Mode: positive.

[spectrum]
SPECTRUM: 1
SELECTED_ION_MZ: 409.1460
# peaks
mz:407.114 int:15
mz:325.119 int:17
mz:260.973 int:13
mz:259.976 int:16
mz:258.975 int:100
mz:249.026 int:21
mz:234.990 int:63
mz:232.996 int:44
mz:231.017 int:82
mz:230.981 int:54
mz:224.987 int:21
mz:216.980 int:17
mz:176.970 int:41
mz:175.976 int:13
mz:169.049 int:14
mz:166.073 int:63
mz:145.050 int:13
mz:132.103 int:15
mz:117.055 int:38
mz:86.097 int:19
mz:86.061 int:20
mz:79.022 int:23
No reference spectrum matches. No formula scored well. Fragments with one fitting formula: 132.103 C6H14NO2+, 117.055 C5H9O3+, 86.097 C5H12N+, 86.061 C4H8NO+. It comes off at 106 s.

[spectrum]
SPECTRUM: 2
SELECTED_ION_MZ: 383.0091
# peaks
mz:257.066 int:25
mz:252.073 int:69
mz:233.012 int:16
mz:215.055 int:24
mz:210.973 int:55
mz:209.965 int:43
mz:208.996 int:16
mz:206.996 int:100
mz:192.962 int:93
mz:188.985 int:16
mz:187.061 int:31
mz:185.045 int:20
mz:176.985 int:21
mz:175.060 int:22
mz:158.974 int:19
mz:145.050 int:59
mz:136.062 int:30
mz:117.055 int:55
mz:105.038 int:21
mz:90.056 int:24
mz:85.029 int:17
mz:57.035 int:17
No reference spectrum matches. No formula scored well. Fragments with one fitting formula: 117.055 C5H9O3+, 90.056 C3H8NO2+, 85.029 C4H5O2+. It comes off at 107 s.

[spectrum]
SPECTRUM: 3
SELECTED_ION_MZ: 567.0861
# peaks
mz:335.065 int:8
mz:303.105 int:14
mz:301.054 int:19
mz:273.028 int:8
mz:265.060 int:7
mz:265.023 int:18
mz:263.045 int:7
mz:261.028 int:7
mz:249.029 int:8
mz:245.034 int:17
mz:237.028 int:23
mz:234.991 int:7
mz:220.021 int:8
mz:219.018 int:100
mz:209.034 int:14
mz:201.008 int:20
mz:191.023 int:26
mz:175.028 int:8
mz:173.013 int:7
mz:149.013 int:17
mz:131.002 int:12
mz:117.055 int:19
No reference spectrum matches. No formula scored well. Fragments with one fitting formula: 117.055 C5H9O3+. It comes off at 108 s.

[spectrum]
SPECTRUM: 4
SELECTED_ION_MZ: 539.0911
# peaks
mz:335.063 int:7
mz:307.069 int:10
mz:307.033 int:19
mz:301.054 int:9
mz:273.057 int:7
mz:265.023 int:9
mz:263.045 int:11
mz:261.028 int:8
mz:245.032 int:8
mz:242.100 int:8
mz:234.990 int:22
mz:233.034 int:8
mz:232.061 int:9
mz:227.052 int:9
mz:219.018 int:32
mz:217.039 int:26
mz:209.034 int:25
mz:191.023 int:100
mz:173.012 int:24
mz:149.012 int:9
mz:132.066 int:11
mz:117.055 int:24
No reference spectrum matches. No formula scored well. Fragments with one fitting formula: 132.066 C5H10NO3+, 117.055 C5H9O3+. It comes off at 108 s.

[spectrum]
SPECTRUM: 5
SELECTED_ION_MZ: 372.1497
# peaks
mz:320.106 int:18
mz:319.102 int:100 = C13H19O9+ (loss of 2 H2O + NH3)
mz:301.092 int:20 = C13H17O8+ (loss of H9NO3)
mz:301.055 int:17
mz:257.064 int:20
mz:245.066 int:31 = C10H13O7+
mz:213.960 int:24
mz:211.963 int:24
mz:208.978 int:14
mz:199.061 int:27 = C9H11O5+
mz:196.993 int:21 = C4H5O9+
mz:196.043 int:21
mz:195.949 int:79 = C3O10+•
mz:175.061 int:26 = C7H11O5+
mz:157.050 int:23 = C7H9O4+
mz:152.952 int:17
mz:145.050 int:85 = C6H9O4+
mz:136.040 int:19
mz:117.055 int:58 = C5H9O3+
mz:101.024 int:17 = C4H5O3+
mz:75.045 int:14 = C3H7O2+
mz:57.035 int:23 = C3H5O+
Likely formula C13H22O11 ([M+NH4]+, ion C13H26NO11+). It comes off at 109 s.

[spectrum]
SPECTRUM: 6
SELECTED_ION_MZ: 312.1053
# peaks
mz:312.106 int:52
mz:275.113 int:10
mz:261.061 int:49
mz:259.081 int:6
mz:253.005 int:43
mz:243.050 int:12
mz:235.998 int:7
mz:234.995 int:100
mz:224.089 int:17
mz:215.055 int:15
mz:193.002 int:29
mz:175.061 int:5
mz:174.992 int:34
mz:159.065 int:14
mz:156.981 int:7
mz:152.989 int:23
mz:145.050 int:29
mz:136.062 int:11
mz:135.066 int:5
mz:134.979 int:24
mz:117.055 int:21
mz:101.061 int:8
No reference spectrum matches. No formula scored well. Fragments with one fitting formula: 117.055 C5H9O3+, 101.061 C5H9O2+. It comes off at 112 s.

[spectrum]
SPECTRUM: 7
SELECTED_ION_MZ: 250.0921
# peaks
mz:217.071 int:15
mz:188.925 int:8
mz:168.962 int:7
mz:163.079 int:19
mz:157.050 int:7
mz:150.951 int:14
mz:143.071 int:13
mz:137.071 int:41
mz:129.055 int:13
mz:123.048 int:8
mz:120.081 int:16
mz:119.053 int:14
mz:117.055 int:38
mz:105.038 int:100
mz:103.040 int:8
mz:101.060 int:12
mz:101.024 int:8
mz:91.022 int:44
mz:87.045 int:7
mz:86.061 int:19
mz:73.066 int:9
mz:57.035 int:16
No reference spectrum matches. No formula scored well. Fragments with one fitting formula: 129.055 C6H9O3+, 117.055 C5H9O3+, 103.040 C4H7O3+, 101.060 C5H9O2+, 101.024 C4H5O3+, 87.045 C4H7O2+, 86.061 C4H8NO+, 73.066 C4H9O+, 57.035 C3H5O+. It comes off at 113 s.

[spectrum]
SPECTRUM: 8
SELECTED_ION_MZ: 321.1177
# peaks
mz:250.129 int:13
mz:229.071 int:25 = C10H13O6+ (loss of C3H8O3)
mz:204.123 int:18
mz:187.060 int:15 = C8H11O5+
mz:178.071 int:27
mz:160.097 int:9
mz:159.065 int:11 = C7H11O4+
mz:145.086 int:11 = C7H13O3+
mz:145.050 int:15 = C6H9O4+
mz:143.071 int:11
mz:132.066 int:30
mz:131.034 int:11 = C5H7O4+
mz:129.055 int:12 = C6H9O3+
mz:117.055 int:100 = C5H9O3+
mz:103.040 int:10 = C4H7O3+
mz:101.061 int:16 = C5H9O2+
mz:88.040 int:15
mz:86.061 int:13
mz:85.029 int:41 = C4H5O2+
mz:75.045 int:11 = C3H7O2+
mz:73.066 int:13 = C4H9O+
mz:57.035 int:22 = C3H5O+
Tentative composition C13H21O9+. It comes off at 114 s.

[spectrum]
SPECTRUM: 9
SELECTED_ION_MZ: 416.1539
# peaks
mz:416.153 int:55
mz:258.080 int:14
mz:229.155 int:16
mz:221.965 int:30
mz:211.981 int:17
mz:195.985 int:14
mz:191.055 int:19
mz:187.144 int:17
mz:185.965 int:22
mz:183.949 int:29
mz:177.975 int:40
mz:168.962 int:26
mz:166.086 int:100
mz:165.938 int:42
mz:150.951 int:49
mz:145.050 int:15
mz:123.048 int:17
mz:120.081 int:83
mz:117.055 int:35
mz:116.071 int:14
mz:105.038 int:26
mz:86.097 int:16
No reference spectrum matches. No formula scored well. Fragments with one fitting formula: 120.081 C8H10N+, 117.055 C5H9O3+, 116.071 C5H10NO2+, 86.097 C5H12N+. It comes off at 116 s.

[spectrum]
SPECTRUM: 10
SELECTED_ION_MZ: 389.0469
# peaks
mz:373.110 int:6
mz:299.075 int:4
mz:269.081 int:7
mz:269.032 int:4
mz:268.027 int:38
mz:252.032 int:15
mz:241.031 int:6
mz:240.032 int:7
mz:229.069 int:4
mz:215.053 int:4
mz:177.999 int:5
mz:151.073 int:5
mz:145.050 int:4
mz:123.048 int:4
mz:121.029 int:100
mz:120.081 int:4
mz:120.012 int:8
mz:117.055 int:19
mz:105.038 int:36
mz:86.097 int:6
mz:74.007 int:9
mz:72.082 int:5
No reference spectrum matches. Ranked ion formulas (unconfirmed): C14H17N2O7S2+ (score 0.41, explains 90%). Fragments with one fitting formula: 117.055 C5H9O3+, 86.097 C5H12N+. It comes off at 116 s.

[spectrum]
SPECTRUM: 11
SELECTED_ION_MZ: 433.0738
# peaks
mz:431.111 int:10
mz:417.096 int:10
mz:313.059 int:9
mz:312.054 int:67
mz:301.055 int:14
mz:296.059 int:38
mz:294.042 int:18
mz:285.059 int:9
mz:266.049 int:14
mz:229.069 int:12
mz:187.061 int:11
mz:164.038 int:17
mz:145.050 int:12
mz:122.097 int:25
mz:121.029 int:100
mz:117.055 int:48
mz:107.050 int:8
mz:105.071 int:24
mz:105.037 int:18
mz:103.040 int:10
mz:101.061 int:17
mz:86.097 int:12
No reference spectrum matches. Ranked ion formulas (unconfirmed): C16H21N2O8S2+ (score 0.23, explains 93%). Fragments with one fitting formula: 122.097 C8H12N+, 117.055 C5H9O3+, 107.050 C7H7O+, 105.071 C8H9+, 103.040 C4H7O3+, 101.061 C5H9O2+, 86.097 C5H12N+. It comes off at 118 s.

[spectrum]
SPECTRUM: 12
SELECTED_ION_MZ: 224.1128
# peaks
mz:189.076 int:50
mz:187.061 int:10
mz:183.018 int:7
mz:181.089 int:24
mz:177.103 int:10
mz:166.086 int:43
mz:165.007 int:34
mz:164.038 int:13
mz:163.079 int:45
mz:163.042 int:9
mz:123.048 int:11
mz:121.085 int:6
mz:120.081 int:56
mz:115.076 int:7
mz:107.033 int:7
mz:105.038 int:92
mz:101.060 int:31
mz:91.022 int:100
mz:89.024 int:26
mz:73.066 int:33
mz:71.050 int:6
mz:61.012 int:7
Likely formula C8H14O6 ([M+NH4]+, ion C8H18NO6+). Much of the strong signal is not assigned to this ion. It comes off at 119 s.

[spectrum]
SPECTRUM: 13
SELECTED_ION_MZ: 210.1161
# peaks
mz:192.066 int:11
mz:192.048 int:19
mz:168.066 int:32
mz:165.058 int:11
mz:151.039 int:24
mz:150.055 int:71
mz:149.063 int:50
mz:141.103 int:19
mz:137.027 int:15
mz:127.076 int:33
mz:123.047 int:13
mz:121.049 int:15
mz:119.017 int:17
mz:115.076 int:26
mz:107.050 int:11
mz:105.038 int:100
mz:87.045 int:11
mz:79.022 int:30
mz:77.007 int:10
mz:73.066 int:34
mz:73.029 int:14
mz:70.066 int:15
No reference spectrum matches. No formula scored well. Fragments with one fitting formula: 73.066 C4H9O+. It comes off at 120 s.

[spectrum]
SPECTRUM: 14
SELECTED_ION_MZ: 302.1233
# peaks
mz:285.059 int:75
mz:284.116 int:14 = C13H18NO6+ (loss of H2O)
mz:242.102 int:13 = C11H16NO5+ (loss of C2H4O2)
mz:231.048 int:34
mz:223.944 int:25
mz:197.043 int:14
mz:195.048 int:11
mz:185.043 int:13
mz:175.060 int:68 = C7H11O5+
mz:165.091 int:11 = C10H13O2+
mz:163.076 int:15 = C10H11O2+
mz:151.039 int:16 = C8H7O3+
mz:145.050 int:18 = C6H9O4+
mz:128.071 int:12 = C6H10NO2+
mz:117.055 int:100 = C5H9O3+
mz:101.024 int:47 = C4H5O3+
mz:100.076 int:13 = C5H10NO+
mz:98.061 int:10 = C5H8NO+
mz:86.061 int:54 = C4H8NO+
mz:75.045 int:13 = C3H7O2+
mz:62.020 int:25
mz:57.035 int:22 = C3H5O+
Tentative composition C13H20NO7+. It comes off at 121 s.

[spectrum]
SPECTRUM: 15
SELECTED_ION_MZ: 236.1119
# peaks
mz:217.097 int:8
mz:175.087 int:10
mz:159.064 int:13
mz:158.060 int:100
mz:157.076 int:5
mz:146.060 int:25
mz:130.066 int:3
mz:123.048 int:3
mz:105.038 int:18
[M+H]+ of C12H14N2O3; best candidate, uncertain: Bacilsubteramide A, CC(=O)NCCC1(O)C(=O)Nc2ccccc21. The selected precursor is its M+1 isotope peak. It comes off at 121 s.

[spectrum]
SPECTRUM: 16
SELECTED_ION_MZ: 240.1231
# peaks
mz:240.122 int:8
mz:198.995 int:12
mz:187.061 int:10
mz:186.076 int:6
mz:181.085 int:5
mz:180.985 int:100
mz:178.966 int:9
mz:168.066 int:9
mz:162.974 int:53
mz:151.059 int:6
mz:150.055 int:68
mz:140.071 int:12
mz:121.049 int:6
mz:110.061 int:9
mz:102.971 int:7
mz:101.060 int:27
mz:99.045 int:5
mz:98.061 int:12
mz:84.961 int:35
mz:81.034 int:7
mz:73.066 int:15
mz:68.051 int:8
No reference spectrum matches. No formula scored well. Fragments with one fitting formula: 110.061 C6H8NO+, 101.060 C5H9O2+, 99.045 C5H7O2+, 98.061 C5H8NO+, 81.034 C5H5O+, 73.066 C4H9O+, 68.051 C4H6N+. It comes off at 127 s.

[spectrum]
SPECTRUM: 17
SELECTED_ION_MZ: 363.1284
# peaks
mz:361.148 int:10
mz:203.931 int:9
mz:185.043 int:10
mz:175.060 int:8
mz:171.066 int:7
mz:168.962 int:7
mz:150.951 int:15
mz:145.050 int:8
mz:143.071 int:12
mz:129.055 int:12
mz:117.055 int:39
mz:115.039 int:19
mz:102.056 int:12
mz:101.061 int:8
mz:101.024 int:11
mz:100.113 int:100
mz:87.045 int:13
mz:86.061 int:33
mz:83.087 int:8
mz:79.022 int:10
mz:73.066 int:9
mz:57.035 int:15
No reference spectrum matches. No formula scored well. Fragments with one fitting formula: 129.055 C6H9O3+, 117.055 C5H9O3+, 115.039 C5H7O3+, 102.056 C4H8NO2+, 101.061 C5H9O2+, 101.024 C4H5O3+, 100.113 C6H14N+, 87.045 C4H7O2+, 86.061 C4H8NO+, 83.087 C6H11+, 73.066 C4H9O+. It comes off at 127 s.

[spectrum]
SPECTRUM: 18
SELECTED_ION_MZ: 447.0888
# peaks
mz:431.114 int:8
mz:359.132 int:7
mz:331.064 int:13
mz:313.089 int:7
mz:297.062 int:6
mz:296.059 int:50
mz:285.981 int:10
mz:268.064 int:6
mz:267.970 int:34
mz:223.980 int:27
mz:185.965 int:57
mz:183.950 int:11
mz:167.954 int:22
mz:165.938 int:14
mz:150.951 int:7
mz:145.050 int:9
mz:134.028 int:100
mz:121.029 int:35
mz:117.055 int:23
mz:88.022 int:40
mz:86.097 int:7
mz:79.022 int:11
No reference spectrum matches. No formula scored well. Fragments with one fitting formula: 117.055 C5H9O3+, 86.097 C5H12N+. It comes off at 128 s.

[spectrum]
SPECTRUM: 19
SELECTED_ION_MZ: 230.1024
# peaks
mz:230.104 int:19 = C10H16NO5+ (precursor)
mz:183.113 int:39
mz:169.086 int:19 = C9H13O3+ (loss of CH3NO2)
mz:157.011 int:25
mz:156.066 int:18 = C7H10NO3+ (loss of C3H6O2)
mz:145.050 int:26 = C6H9O4+ (loss of C4H7NO)
mz:128.071 int:22 = C6H10NO2+
mz:119.053 int:30
mz:118.087 int:28 = C5H12NO2+
mz:117.055 int:18 = C5H9O3+
mz:116.071 int:27 = C5H10NO2+
mz:114.055 int:42 = C5H8NO2+
mz:113.060 int:19 = C6H9O2+
mz:101.061 int:16 = C5H9O2+
mz:86.097 int:33 = C5H12N+
mz:86.061 int:57 = C4H8NO+
mz:84.045 int:25 = C4H6NO+
mz:83.050 int:25 = C5H7O+
mz:81.034 int:19 = C5H5O+
mz:73.066 int:27 = C4H9O+
mz:72.082 int:50 = C4H10N+
mz:70.066 int:100 = C4H8N+
Likely formula C10H15NO5 ([M+H]+, ion C10H16NO5+). Likely class: Carboxylic acids and derivatives. It comes off at 129 s.

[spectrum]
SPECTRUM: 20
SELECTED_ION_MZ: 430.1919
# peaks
mz:428.170 int:5
mz:377.108 int:7
mz:359.098 int:8
mz:358.110 int:8
mz:229.069 int:5
mz:215.056 int:4
mz:206.977 int:7 = C5H3O9+
mz:202.028 int:5
mz:187.061 int:13 = C8H11O5+
mz:166.087 int:4
mz:160.069 int:6
mz:159.065 int:72 = C7H11O4+
mz:150.952 int:6
mz:145.050 int:18 = C6H9O4+
mz:143.071 int:6
mz:118.059 int:6
mz:117.055 int:100 = C5H9O3+
mz:103.040 int:19 = C4H7O3+
mz:101.060 int:8 = C5H9O2+
mz:79.022 int:5
mz:73.066 int:5 = C4H9O+
mz:57.035 int:9 = C3H5O+
Likely formula C16H28O12 ([M+NH4]+, ion C16H32NO12+). It comes off at 130 s.

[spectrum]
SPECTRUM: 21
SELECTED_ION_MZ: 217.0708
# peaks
mz:217.071 int:15 = C9H13O6+ (precursor)
mz:175.060 int:5 = C7H11O5+ (loss of C2H2O)
mz:159.007 int:5
mz:158.060 int:28
mz:155.070 int:7 = C8H11O3+ (loss of CH2O3)
mz:145.050 int:4 = C6H9O4+ (loss of C3H4O2)
mz:127.039 int:6 = C6H7O3+ (loss of C3H6O3)
mz:117.055 int:59 = C5H9O3+
mz:115.076 int:4 = C6H11O2+
mz:115.039 int:4
mz:102.027 int:5
mz:101.060 int:8 = C5H9O2+
mz:101.024 int:100 = C4H5O3+
mz:99.045 int:24 = C5H7O2+
mz:87.045 int:6 = C4H7O2+
mz:86.061 int:8
mz:75.045 int:7 = C3H7O2+
mz:73.066 int:24 = C4H9O+
mz:73.029 int:8 = C3H5O2+
mz:71.050 int:8 = C4H7O+
mz:61.029 int:5 = C2H5O2+
mz:57.035 int:24 = C3H5O+
Likely formula C9H12O6 ([M+H]+, ion C9H13O6+). It comes off at 132 s.

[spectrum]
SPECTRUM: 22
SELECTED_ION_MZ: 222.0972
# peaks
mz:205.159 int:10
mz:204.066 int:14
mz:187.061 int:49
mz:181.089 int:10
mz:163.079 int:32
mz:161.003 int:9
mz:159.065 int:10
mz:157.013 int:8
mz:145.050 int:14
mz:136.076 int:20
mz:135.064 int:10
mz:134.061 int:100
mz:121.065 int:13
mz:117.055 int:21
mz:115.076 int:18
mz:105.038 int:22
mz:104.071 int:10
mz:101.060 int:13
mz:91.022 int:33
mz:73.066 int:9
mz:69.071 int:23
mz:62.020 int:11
Likely formula C8H12O6 ([M+NH4]+, ion C8H16NO6+). It comes off at 132 s.

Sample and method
Organism: Fusarium fujikuroi
Mass spectrometer: Q Exactive
Medium: high-nitrogen ICI medium (60 mM NH4NO3)
Material: culture extract
Treatment: unconditioned medium control
Title: Fusarium
